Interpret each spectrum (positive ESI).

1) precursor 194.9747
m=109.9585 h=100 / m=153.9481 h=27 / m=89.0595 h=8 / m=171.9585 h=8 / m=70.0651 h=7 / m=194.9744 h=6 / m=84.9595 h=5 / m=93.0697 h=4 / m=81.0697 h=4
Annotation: Reads as inorganic or metal-containing ion. This scan alone may not settle the call. Observed at 364 s.

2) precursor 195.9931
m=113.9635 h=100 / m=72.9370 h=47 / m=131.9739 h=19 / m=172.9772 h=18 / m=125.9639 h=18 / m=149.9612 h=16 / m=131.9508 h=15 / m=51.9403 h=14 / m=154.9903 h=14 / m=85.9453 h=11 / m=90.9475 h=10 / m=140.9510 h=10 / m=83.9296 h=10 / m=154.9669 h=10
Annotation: Reads as inorganic or metal-containing ion. Observed at 363 s.

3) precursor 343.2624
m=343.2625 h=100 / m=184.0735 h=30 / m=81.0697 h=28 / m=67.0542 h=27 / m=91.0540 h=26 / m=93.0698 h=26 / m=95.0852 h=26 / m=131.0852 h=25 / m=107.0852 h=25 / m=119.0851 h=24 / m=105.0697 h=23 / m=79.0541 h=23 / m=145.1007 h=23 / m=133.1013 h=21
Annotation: Small ions: 145.1007 C11H13+, 133.1013 C10H13+, 131.0852 C10H11+, 119.0851 C9H11+, 107.0852 C8H11+, 105.0697 C8H9+, 95.0852 C7H11+, 93.0698 C7H9+, 91.0540 C7H7+, 81.0697 C6H9+, 79.0541 C6H7+, 67.0542 C5H7+. No confident formula. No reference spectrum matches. Observed at 363 s.

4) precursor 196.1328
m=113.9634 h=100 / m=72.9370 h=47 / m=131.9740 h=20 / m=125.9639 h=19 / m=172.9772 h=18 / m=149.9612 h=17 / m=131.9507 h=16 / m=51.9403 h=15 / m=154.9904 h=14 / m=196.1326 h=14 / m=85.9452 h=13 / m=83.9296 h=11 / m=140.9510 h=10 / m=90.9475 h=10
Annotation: Best ion formula, uncertain: C11H18NO2+. This ion alone may not settle the call. Some main peaks are unassigned, so the spectrum may be mixed. Observed at 363 s.

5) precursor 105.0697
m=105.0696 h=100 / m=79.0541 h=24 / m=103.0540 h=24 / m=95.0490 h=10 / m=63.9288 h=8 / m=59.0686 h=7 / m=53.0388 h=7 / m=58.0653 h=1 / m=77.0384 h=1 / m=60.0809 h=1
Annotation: Ion formula C8H9+; adduct and structure open. This scan alone may not settle the call. Observed at 365 s.

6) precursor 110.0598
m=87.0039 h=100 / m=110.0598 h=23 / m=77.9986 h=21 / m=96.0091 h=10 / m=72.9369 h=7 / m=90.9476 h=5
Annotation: Best ion formula, uncertain: C6H8NO+. Some main peaks are unassigned, so the spectrum may be mixed. Observed at 365 s.

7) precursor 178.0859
m=178.0848 h=100 C10H12NO2+ precursor / m=125.0187 h=89 / m=91.0541 h=69 C7H7+ (C3H5NO2 lost) / m=155.0291 h=58 / m=119.0489 h=57 C8H7O+ (C2H5NO lost) / m=88.0214 h=49 / m=132.0806 h=44 C9H10N+ (CH2O2 lost) / m=137.0187 h=38 / m=58.0653 h=30 C3H8N+ (C7H4O2 lost) / m=122.0598 h=22 C7H8NO+ (C3H4O lost) / m=150.0542 h=20 C8H8NO2+ (C2H4 lost) / m=105.0696 h=17 C8H9+ (C2H3NO2 lost) / m=136.0758 h=16 C8H10NO+ (C2H2O lost) / m=109.0285 h=16 C6H5O2+ (C4H7N lost)
Annotation: C10H12NO2+; most likely C10H11NO2 as [M+H]+. No structure assigned. This scan alone may not settle the call. Observed at 364 s.

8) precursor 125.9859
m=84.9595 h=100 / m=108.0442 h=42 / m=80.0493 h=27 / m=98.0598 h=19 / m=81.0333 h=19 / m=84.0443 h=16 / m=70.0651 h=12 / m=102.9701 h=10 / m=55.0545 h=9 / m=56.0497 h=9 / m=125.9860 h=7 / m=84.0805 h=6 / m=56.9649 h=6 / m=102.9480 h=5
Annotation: No confident formula. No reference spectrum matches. Observed at 363 s.

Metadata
Organism: Mus musculus
Acquired on: Q Exactive
Method: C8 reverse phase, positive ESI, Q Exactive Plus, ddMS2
Health: uninfected
Stomach position: middle
Material: stomach tissue
Time: 12 days
Dataset: Mice GIMap Stomach Positive
MassIVE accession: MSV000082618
